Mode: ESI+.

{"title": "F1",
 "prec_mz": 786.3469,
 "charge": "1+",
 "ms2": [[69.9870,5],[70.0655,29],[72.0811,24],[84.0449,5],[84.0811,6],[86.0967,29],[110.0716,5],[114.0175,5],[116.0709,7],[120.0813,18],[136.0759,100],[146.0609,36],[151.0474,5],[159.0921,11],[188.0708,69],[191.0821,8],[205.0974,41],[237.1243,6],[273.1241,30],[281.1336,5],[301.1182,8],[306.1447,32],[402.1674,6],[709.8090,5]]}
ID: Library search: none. No confident formula. Small ions: 159.0921 C10H11N2+, 120.0813 C8H10N+, 116.0709 C5H10NO2+, 86.0967 C5H12N+, 84.0811 C5H10N+, 84.0449 C4H6NO+, 72.0811 C4H10N+, 70.0655 C4H8N+. Retention time: 191 s.

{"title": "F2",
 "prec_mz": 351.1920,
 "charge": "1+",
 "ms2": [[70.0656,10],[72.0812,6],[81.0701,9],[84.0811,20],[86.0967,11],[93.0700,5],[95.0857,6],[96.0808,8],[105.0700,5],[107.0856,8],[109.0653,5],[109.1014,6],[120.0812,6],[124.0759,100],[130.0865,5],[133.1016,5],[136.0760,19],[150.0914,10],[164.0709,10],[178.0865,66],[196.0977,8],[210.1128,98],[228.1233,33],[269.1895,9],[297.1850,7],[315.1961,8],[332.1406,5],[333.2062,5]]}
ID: Ion formula probably C18H27N2O5+. Another ion of the same compound would help confirm this. Estimated probability 0.70. Retention time: 192 s.
Peak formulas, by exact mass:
  70.0656 C4H8N+
  72.0812 C4H10N+
  81.0701 C6H9+
  84.0811 C5H10N+
  86.0967 C5H12N+
  93.0700 C7H9+
  95.0857 C7H11+
  96.0808 C6H10N+
  105.0700 C8H9+
  107.0856 C8H11+
  109.0653 C7H9O+
  109.1014 C8H13+
  120.0812 C8H10N+
  124.0759 C7H10NO+
  130.0865 C6H12NO2+
  133.1016 C10H13+
  136.0760 C8H10NO+
  150.0914 C9H12NO+
  164.0709 C9H10NO2+
  178.0865 C10H12NO2+
  196.0977 C10H14NO3+
  210.1128 C11H16NO3+
  228.1233 C11H18NO4+

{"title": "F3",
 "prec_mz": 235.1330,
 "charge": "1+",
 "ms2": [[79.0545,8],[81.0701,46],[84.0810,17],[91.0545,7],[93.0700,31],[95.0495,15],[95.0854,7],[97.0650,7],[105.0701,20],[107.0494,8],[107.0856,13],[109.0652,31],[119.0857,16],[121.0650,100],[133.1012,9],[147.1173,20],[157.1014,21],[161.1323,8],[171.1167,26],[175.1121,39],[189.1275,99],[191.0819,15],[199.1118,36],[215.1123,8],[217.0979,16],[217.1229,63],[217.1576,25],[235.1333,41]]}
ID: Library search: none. No confident formula. Neutral losses: H2O to 217.1229, 2 H2O to 199.1118, CH2O2 to 189.1275, C2H4O2 to 175.1121. Small ions: 171.1167 C13H15+, 161.1323 C12H17+, 157.1014 C12H13+, 147.1173 C11H15+, 133.1012 C10H13+, 121.0650 C8H9O+, 119.0857 C9H11+, 109.0652 C7H9O+, 107.0856 C8H11+, 107.0494 C7H7O+, 105.0701 C8H9+, 97.0650 C6H9O+, 95.0854 C7H11+, 95.0495 C6H7O+, 93.0700 C7H9+, 91.0545 C7H7+, 84.0810 C5H10N+, 81.0701 C6H9+, 79.0545 C6H7+. Retention time: 192 s.

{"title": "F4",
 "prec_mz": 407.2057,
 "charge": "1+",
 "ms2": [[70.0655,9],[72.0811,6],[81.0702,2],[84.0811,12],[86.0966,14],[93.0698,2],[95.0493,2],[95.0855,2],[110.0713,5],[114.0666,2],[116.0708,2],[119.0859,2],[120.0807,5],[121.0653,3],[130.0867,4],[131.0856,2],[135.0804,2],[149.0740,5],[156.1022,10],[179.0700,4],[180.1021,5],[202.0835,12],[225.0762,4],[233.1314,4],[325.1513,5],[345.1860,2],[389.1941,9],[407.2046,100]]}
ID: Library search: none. Candidate ion formulas, none certain: C21H28N4NaO3+, score 0.11. Neutral losses: H2O to 389.1941. Small ions: 156.1022 C8H14NO2+, 131.0856 C10H11+, 130.0867 C6H12NO2+, 121.0653 C8H9O+, 120.0807 C8H10N+, 119.0859 C9H11+, 116.0708 C5H10NO2+, 95.0855 C7H11+, 93.0698 C7H9+, 86.0966 C5H12N+, 84.0811 C5H10N+, 81.0702 C6H9+, 72.0811 C4H10N+, 70.0655 C4H8N+. Retention time: 193 s.

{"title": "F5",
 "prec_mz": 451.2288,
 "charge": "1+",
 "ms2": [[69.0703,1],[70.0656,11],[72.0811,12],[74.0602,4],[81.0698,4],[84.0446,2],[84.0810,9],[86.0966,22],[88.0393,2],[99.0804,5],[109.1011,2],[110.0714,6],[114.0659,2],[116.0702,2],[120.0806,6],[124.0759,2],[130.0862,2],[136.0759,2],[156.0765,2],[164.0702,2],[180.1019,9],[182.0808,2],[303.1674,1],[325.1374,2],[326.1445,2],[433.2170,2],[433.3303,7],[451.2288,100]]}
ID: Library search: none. No confident formula. Small ions: 156.0765 C6H10N3O2+, 124.0759 C7H10NO+, 120.0806 C8H10N+, 116.0702 C5H10NO2+, 114.0659 C4H8N3O+, 109.1011 C8H13+, 88.0393 C3H6NO2+, 86.0966 C5H12N+, 84.0810 C5H10N+, 84.0446 C4H6NO+, 81.0698 C6H9+, 74.0602 C3H8NO+, 72.0811 C4H10N+, 70.0656 C4H8N+, 69.0703 C5H9+. Retention time: 193 s.

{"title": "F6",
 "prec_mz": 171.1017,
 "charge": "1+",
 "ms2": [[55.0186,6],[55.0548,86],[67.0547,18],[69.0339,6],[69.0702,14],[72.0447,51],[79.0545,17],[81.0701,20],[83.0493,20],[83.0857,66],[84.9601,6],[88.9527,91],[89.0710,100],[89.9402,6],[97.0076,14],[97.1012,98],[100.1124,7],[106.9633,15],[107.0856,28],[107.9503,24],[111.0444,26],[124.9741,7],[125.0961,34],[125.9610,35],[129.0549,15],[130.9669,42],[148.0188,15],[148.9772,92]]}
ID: Ion formula C9H15O3+; adduct and structure open. Retention time: 194 s.

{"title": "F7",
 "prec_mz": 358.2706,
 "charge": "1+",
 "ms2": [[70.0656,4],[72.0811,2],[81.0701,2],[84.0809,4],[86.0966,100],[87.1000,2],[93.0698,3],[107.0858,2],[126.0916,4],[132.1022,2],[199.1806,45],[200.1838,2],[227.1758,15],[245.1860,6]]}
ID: Ion C18H36N3O4+, likely [M+H]+ of C18H35N3O4; structure open. Estimated probability 0.98. Retention time: 194 s.
Peak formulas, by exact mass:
  86.0966 C5H12N+
  126.0916 C7H12NO+
  199.1806 C11H23N2O+
  227.1758 C12H23N2O2+
  245.1860 C12H25N2O3+
Candidates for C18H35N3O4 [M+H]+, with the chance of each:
  Leu-leu-leu, CC(C)CC(N)C(=O)NC(CC(C)C)C(=O)NC(CC(C)C)C(=O)O 0.15
  Ile-Ile-Ile, CCC(C)C(N)C(=O)NC(C(=O)NC(C(=O)O)C(C)CC)C(C)CC 0.04
  other 0.81

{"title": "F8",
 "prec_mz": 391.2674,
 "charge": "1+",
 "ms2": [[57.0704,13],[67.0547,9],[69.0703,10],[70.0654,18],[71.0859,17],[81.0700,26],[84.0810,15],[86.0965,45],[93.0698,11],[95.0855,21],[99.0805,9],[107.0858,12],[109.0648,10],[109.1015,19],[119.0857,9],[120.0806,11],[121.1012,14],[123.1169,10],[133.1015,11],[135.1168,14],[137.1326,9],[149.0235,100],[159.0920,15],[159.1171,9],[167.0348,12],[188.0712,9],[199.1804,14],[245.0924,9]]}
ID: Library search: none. No confident formula. Small ions: 159.1171 C12H15+, 159.0920 C10H11N2+, 137.1326 C10H17+, 135.1168 C10H15+, 133.1015 C10H13+, 123.1169 C9H15+, 121.1012 C9H13+, 120.0806 C8H10N+, 119.0857 C9H11+, 109.1015 C8H13+, 107.0858 C8H11+, 95.0855 C7H11+, 93.0698 C7H9+, 86.0965 C5H12N+, 84.0810 C5H10N+, 81.0700 C6H9+, 71.0859 C5H11+, 70.0654 C4H8N+, 69.0703 C5H9+, 67.0547 C5H7+, 57.0704 C4H9+. Retention time: 194 s.

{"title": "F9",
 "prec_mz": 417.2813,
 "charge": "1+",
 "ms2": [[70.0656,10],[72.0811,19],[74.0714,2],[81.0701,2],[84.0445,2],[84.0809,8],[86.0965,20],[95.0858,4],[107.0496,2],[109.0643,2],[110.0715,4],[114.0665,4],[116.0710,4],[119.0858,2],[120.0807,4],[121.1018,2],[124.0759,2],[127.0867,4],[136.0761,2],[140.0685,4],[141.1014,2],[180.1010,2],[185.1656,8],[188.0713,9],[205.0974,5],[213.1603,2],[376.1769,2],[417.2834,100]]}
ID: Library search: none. No confident formula. Small ions: 136.0761 C8H10NO+, 121.1018 C9H13+, 120.0807 C8H10N+, 119.0858 C9H11+, 116.0710 C5H10NO2+, 107.0496 C7H7O+, 95.0858 C7H11+, 86.0965 C5H12N+, 84.0809 C5H10N+, 84.0445 C4H6NO+, 81.0701 C6H9+, 74.0714 C2H8N3+, 72.0811 C4H10N+, 70.0656 C4H8N+. Retention time: 195 s.

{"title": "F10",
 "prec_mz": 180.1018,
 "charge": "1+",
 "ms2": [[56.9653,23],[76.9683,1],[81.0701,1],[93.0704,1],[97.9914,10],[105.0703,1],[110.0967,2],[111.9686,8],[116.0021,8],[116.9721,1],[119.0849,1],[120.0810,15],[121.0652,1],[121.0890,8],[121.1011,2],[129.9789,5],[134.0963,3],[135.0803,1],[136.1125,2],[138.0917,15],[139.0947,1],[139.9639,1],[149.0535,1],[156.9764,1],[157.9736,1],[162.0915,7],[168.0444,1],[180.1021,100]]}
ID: Ion formula C10H14NO2+; adduct and structure open. Retention time: 195 s.

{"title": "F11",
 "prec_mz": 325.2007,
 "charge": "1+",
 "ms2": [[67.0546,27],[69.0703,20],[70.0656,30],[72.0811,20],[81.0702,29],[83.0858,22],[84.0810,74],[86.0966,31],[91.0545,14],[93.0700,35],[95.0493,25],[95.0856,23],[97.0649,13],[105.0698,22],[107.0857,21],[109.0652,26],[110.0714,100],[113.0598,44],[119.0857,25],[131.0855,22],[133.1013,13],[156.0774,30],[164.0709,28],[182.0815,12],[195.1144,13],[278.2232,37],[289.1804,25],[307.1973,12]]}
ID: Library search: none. No confident formula. Neutral losses: 2 H2O to 289.1804. Small ions: 133.1013 C10H13+, 131.0855 C10H11+, 119.0857 C9H11+, 109.0652 C7H9O+, 107.0857 C8H11+, 105.0698 C8H9+, 95.0856 C7H11+, 93.0700 C7H9+, 91.0545 C7H7+, 86.0966 C5H12N+, 84.0810 C5H10N+, 83.0858 C6H11+, 81.0702 C6H9+, 72.0811 C4H10N+, 70.0656 C4H8N+, 69.0703 C5H9+, 67.0546 C5H7+. Retention time: 195 s.

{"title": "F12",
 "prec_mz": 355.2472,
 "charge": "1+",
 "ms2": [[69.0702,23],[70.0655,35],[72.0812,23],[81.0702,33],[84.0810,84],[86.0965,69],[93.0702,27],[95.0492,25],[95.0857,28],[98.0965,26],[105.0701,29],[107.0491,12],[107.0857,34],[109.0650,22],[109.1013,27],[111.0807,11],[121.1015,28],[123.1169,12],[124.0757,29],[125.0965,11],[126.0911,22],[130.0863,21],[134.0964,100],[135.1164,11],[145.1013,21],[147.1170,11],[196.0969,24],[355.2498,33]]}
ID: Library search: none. No confident formula. Small ions: 147.1170 C11H15+, 145.1013 C11H13+, 135.1164 C10H15+, 134.0964 C9H12N+, 125.0965 C8H13O+, 123.1169 C9H15+, 121.1015 C9H13+, 111.0807 C7H11O+, 109.1013 C8H13+, 107.0857 C8H11+, 105.0701 C8H9+, 98.0965 C6H12N+, 95.0857 C7H11+, 93.0702 C7H9+, 86.0965 C5H12N+, 84.0810 C5H10N+, 81.0702 C6H9+, 72.0812 C4H10N+, 70.0655 C4H8N+, 69.0702 C5H9+. Retention time: 195 s.

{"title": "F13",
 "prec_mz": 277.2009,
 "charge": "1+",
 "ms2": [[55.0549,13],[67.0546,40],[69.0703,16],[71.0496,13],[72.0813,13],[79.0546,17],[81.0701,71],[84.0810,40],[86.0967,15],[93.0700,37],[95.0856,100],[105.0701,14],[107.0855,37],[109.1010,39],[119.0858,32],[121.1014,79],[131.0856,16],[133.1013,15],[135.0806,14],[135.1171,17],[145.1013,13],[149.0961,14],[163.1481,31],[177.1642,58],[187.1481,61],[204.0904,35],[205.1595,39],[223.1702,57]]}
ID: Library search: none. No confident formula. Neutral losses: 3 H2O to 223.1702. Small ions: 86.0967 C5H12N+, 84.0810 C5H10N+, 72.0813 C4H10N+, 71.0496 C4H7O+, 69.0703 C5H9+, 67.0546 C5H7+, 55.0549 C4H7+. Retention time: 196 s.

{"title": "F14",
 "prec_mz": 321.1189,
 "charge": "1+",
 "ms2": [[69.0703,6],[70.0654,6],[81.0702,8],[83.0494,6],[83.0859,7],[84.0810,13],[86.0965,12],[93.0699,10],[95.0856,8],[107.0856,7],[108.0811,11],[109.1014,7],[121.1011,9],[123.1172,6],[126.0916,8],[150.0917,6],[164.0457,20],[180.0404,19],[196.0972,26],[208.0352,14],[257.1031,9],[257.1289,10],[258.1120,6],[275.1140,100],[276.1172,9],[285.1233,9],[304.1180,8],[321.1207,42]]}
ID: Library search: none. Candidate ion formulas, none certain: C14H17N4O5+, score 0.79. Top candidate: [M+H]+ of C14H16N4O5. Under C14H17N4O5+: assigned ions: 275.1140 C13H15N4O3+, 257.1031 C13H13N4O2+, 208.0352 C8H6N3O4+, 196.0972 C10H14NO3+, 180.0404 C7H6N3O3+, 164.0457 C7H6N3O2+, 150.0917 C9H12NO+, 126.0916 C7H12NO+, 121.1011 C9H13+, 109.1014 C8H13+, 108.0811 C7H10N+, 107.0856 C8H11+, 95.0856 C7H11+, 93.0699 C7H9+, 86.0965 C5H12N+, 84.0810 C5H10N+, 83.0859 C6H11+, 83.0494 C5H7O+, 81.0702 C6H9+, 70.0654 C4H8N+, 69.0703 C5H9+. Neutral losses: CH2O2 to 275.1140. Retention time: 197 s.

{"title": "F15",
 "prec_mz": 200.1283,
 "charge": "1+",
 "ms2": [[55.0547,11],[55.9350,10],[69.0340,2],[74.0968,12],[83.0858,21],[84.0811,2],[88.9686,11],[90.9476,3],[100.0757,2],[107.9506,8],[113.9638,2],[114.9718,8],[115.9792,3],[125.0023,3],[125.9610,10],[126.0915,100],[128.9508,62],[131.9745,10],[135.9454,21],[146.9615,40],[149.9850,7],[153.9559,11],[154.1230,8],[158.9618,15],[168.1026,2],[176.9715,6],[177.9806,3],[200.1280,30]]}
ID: Ion C10H18NO3+, likely [M+H]+ of C10H17NO3; structure open. Retention time: 197 s.

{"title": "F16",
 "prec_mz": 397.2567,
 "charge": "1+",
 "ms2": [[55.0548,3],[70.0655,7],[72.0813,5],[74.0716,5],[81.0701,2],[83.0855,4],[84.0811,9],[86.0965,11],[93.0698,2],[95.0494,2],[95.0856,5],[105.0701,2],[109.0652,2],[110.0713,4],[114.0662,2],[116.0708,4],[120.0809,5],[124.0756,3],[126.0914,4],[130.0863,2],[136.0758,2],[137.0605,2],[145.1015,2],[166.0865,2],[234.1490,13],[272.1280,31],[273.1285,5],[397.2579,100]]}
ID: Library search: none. No confident formula. Small ions: 145.1015 C11H13+, 137.0605 C8H9O2+, 120.0809 C8H10N+, 116.0708 C5H10NO2+, 110.0713 C5H8N3+, 109.0652 C7H9O+, 105.0701 C8H9+, 95.0856 C7H11+, 95.0494 C6H7O+, 93.0698 C7H9+, 86.0965 C5H12N+, 84.0811 C5H10N+, 83.0855 C6H11+, 81.0701 C6H9+, 74.0716 C2H8N3+, 72.0813 C4H10N+, 70.0655 C4H8N+, 55.0548 C4H7+. Retention time: 198 s.

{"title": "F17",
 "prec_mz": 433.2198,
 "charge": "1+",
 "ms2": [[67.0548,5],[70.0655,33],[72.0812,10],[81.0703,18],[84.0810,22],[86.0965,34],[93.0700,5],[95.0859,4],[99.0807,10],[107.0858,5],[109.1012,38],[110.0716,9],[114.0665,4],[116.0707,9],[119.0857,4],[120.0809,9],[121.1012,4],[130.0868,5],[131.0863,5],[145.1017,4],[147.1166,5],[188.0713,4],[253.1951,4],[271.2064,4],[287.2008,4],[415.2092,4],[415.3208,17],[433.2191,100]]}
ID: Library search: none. Candidate ion formulas, none certain: C19H33N2O9+, score 0.10. Neutral losses: H2O to 415.2092. Small ions: 147.1166 C11H15+, 145.1017 C11H13+, 131.0863 C10H11+, 130.0868 C6H12NO2+, 121.1012 C9H13+, 120.0809 C8H10N+, 119.0857 C9H11+, 116.0707 C5H10NO2+, 109.1012 C8H13+, 107.0858 C8H11+, 99.0807 C6H11O+, 95.0859 C7H11+, 93.0700 C7H9+, 86.0965 C5H12N+, 84.0810 C5H10N+, 81.0703 C6H9+, 72.0812 C4H10N+, 70.0655 C4H8N+, 67.0548 C5H7+. Retention time: 198 s.

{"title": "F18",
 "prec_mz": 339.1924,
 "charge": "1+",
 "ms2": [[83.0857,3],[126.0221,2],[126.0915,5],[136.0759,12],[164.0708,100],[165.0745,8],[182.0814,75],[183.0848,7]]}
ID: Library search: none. Candidate ion formulas, none certain: C17H27N2O5+, score 0.31. Retention time: 199 s.

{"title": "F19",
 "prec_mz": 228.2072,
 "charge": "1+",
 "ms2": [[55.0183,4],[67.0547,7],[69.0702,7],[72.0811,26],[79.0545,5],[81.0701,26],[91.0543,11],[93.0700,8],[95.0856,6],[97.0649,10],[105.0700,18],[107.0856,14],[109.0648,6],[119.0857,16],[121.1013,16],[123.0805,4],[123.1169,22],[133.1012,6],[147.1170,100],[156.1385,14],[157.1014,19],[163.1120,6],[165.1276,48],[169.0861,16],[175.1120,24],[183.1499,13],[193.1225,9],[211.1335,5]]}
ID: Ion formula probably C12H26N3O+. A better scan would help confirm this. Retention time: 199 s.
